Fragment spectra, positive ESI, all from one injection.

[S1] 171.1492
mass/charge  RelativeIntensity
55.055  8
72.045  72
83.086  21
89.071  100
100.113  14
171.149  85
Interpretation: C9H19N2O+; most likely C9H18N2O as [M+H]+. No structure assigned. tR 11.6 min.
Candidates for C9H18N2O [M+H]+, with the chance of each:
3-Cyclohexyl-1,1-dimethylurea, CN(C)C(=O)NC1CCCCC1: 0.14
not listed: 0.86
Fragment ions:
171.149 = C9H19N2O+ precursor
100.113 = C6H14N+
89.071 = C3H9N2O+
83.086 = C6H11+
72.045 = C3H6NO+
55.055 = C4H7+

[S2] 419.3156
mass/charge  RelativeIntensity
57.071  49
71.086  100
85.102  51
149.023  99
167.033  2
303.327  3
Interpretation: C26H43O4+; most likely C26H42O4 as [M+H]+. No structure assigned. Likely class: Benzene and substituted derivatives. tR 11.7 min.
Candidates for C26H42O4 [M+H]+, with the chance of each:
Diisononyl phthalate, CC(C)CCCCCCOC(=O)c1ccccc1C(=O)OCCCCCCC(C)C: 0.30
Bis(3,5,5-trimethylhexyl) phthalate, CC(CCOC(=O)c1ccccc1C(=O)OCCC(C)CC(C)(C)C)CC(C)(C)C: 0.05
bis(2,4-dimethylheptyl) benzene-1,2-dicarboxylate, CCCC(C)CC(C)COC(=O)c1ccccc1C(=O)OCC(C)CC(C)CCC: 0.03
not listed: 0.62
Fragment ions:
149.023 = C8H5O3+
85.102 = C6H13+
71.086 = C5H11+
57.071 = C4H9+

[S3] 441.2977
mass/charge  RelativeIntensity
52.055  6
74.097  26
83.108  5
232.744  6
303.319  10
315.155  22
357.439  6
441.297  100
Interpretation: Composition C26H42NaO4+; not identified further. A better scan would help confirm this. tR 11.7 min.

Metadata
MS platform: Q Exactive HF
Sample: run type: blank
Study: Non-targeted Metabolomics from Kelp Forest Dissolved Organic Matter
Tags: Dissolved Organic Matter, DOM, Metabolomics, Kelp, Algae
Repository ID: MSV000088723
